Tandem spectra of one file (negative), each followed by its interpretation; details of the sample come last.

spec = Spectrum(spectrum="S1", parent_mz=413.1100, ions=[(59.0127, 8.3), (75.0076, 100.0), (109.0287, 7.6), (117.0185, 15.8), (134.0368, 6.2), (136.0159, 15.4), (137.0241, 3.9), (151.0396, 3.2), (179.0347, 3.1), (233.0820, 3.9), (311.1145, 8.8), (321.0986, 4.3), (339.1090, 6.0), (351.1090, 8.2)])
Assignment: Candidate ion formulas, none certain: C19H17N4O7- 0.36. Energy setting: 27.5.

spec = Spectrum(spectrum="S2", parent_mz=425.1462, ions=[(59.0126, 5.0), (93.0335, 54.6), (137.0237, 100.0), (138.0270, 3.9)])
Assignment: Candidate ion formulas, none certain: C21H21N4O6- 0.21. Energy setting: 27.5.

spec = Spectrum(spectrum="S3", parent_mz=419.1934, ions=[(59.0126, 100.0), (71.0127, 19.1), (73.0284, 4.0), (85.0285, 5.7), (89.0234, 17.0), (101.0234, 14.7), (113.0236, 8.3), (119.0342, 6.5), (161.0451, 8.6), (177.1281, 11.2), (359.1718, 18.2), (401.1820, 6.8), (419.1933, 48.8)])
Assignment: Candidate ion formulas, none certain: C21H28FN4O2S- 0.77; C20H27N4O6- 0.19. If right, neutral C21H29FN4O2S, [M-H]-. If C21H28FN4O2S-: peaks explained: 401.1820 C21H26FN4OS-, 359.1718 C19H24FN4S-, 177.1281 C12H17O-, 161.0451 C7H10FOS-, 119.0342 C5H8FS-. Energy setting: 27.5.

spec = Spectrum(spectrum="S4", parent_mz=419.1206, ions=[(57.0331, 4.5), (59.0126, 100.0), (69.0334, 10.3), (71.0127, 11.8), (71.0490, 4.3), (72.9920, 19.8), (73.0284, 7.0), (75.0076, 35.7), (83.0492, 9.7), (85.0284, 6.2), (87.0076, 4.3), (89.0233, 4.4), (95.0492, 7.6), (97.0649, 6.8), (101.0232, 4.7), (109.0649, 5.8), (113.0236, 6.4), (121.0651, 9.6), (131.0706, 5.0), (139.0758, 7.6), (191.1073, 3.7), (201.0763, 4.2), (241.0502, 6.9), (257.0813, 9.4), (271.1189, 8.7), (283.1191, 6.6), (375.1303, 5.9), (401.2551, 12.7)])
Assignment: Composition C17H23O12-; not identified further. Energy setting: 27.5.

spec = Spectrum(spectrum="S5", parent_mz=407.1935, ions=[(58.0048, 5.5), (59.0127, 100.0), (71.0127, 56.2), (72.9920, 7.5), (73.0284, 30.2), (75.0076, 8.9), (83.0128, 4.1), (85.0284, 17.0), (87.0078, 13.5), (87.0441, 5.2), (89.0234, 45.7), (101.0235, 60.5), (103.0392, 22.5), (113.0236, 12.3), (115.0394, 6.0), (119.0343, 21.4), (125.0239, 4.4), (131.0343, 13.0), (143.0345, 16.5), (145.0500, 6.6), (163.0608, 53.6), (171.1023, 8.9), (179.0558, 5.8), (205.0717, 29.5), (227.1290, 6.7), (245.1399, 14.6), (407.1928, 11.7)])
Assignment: Candidate ion formulas, none certain: C19H27N4O6- 0.29. Energy setting: 27.5.

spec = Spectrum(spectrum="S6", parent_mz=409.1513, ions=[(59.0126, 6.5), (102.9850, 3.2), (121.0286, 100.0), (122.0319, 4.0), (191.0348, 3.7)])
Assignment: Candidate ion formulas, none certain: C21H21N4O5- 0.15. Energy setting: 27.5.

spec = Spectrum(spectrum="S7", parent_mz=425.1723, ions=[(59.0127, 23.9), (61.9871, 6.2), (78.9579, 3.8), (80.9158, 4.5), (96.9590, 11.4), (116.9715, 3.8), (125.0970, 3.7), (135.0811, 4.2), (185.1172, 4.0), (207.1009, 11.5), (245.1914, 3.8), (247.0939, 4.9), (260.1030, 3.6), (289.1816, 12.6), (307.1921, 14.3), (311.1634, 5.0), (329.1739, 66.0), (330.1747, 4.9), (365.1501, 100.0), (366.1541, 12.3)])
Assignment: Best ion formula, uncertain: C23H25N2O6-. Energy setting: 27.5.

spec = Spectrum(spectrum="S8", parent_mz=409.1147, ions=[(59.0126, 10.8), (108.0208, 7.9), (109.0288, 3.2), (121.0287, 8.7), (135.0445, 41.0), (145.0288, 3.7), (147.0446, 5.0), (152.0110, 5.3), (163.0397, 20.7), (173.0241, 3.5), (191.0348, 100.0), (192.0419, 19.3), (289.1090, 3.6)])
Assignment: Likely metal adduct ion. Energy setting: 27.5.

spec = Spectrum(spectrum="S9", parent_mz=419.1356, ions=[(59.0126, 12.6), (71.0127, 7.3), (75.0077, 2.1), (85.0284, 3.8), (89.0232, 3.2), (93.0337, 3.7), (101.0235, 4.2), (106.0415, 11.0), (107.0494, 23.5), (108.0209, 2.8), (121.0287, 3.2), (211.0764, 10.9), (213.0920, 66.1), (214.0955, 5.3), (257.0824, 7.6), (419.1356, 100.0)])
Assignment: Candidate ion formulas, none certain: C20H21F2N4O2S- 0.81; C22H19N4O5- 0.19. If right, neutral C20H22F2N4O2S, [M-H]-. If C20H21F2N4O2S-: assigned ions: 257.0824 C13H15F2OS-, 213.0920 C14H13O2-, 211.0764 C14H11O2-. Energy setting: 27.5.

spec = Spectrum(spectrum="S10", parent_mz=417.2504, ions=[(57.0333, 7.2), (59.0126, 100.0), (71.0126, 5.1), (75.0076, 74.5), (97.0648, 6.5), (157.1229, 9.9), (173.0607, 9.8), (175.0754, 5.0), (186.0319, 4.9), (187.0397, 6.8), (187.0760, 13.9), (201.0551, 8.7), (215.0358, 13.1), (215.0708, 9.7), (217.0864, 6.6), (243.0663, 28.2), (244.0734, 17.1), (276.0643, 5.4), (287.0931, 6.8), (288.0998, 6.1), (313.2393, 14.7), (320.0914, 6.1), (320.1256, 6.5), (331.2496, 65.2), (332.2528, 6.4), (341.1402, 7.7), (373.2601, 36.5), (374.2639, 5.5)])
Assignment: Candidate ion formulas, none certain: C22H33N4O4- 0.35. Neutral losses: C3H2O3 to 331.2496. Energy setting: 27.5.

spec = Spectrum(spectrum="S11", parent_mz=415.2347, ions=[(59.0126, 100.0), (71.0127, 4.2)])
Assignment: Candidate ion formulas, none certain: C22H31N4O4- 0.32. Energy setting: 27.5.

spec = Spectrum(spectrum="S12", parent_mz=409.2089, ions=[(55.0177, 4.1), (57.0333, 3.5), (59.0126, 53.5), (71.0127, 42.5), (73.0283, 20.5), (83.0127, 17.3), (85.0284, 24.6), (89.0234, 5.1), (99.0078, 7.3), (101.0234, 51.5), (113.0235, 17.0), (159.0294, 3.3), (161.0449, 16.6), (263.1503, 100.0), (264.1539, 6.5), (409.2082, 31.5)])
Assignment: Candidate ion formulas, none certain: C19H29N4O6- 0.18. Energy setting: 27.5.

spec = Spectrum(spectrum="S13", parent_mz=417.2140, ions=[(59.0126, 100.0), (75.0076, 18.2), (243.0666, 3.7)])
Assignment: Best ion formula, uncertain: C20H33O9-. Energy setting: 27.5.

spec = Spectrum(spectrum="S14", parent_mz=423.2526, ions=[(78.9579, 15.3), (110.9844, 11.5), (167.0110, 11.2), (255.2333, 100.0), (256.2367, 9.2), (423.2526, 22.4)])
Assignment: Candidate ion formulas, none certain: C20H40O7P- 0.39. Energy setting: 27.5.

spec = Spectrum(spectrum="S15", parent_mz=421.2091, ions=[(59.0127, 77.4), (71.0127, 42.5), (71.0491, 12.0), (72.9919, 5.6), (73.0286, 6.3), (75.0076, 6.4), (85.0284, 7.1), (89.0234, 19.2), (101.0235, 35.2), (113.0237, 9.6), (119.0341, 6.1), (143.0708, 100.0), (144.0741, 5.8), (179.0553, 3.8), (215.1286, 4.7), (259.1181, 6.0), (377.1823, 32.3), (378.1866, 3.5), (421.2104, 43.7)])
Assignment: Candidate ion formulas, none certain: C20H29N4O6- 0.17. Energy setting: 27.5.

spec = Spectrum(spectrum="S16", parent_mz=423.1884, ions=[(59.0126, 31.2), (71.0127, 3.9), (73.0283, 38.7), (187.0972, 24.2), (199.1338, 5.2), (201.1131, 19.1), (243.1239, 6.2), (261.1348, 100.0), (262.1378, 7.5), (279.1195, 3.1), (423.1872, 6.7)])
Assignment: Candidate ion formulas, none certain: C19H27N4O7- 0.27. Energy setting: 27.5.

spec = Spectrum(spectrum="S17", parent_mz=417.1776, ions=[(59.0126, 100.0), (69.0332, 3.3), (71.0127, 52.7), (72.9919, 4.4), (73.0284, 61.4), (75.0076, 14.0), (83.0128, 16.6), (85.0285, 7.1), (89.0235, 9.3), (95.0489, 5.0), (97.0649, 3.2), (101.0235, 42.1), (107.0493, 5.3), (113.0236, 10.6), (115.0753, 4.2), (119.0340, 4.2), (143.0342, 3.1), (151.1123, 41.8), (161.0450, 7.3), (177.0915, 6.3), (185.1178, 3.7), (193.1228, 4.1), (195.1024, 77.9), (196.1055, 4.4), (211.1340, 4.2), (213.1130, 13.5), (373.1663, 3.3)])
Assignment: C19H29O10-; most likely C19H30O10 as [M-H]-. No structure assigned. Energy setting: 27.5.

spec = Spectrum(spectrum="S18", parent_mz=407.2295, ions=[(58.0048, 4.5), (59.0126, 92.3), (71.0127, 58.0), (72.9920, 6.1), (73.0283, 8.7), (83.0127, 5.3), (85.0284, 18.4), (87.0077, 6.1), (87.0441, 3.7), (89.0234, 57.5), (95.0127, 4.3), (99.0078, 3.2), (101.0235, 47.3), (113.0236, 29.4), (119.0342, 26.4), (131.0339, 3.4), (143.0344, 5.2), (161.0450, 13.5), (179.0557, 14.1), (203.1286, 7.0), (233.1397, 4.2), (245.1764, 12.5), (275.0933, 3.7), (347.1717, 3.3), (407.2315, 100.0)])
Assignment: Candidate ion formulas, none certain: C20H31N4O5- 0.13. Neutral losses: C6H10O5 to 245.1764. Energy setting: 27.5.

spec = Spectrum(spectrum="S19", parent_mz=421.1728, ions=[(59.0127, 40.0), (71.0127, 71.6), (85.0283, 3.4), (89.0234, 33.9), (101.0234, 6.7), (113.0234, 4.7), (119.0344, 4.3, "C4H7O4-"), (125.0965, 22.4), (153.1279, 3.6), (167.1069, 7.2), (169.0865, 10.3), (197.1179, 7.5, "C11H17O3-"), (241.1080, 9.2, "C12H17O5- loss of C7H8N4O2"), (259.1191, 100.0, "C12H19O6- loss of C7H6N4O"), (260.1227, 7.0), (306.0787, 7.2, "C18H12NO4- loss of CH13N3O3"), (377.1814, 4.1), (421.1672, 21.1)])
Assignment: Best ion formula, uncertain: C19H25N4O7-. Energy setting: 27.5.
Possible structures for C19H26N4O7 [M-H]- (probability): COc1ccc(Nc2nccc(NCCOC3OC(CO)C(O)C(O)C3O)n2)cc1 (in silico) 11%; none of these 89%

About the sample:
Organism listed for the study: Causonis japonica
Instrument: Q Exactive
Data set: Reference metabolome of Causonis japonica, several tissues, redundant spectra removed
